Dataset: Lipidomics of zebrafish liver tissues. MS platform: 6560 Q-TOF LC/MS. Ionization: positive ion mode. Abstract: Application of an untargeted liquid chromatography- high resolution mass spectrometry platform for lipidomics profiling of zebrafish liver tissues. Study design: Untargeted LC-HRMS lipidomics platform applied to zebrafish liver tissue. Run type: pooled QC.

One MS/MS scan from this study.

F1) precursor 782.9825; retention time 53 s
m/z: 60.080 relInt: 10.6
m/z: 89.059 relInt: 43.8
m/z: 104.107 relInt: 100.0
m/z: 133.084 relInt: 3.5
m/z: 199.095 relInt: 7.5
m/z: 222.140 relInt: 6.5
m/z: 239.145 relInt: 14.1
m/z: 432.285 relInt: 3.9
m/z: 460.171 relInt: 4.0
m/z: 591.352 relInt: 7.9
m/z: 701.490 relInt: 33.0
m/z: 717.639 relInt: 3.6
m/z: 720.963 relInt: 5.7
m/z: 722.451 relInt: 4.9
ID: By mass alone: 104.107 C5H14NO+, 89.059 C4H9O2+, 60.080 C3H10N+. Commonly read as 104.107 (choline), 89.059 (polyethylene glycol unit), though other structures fit. Formula: undetermined. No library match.
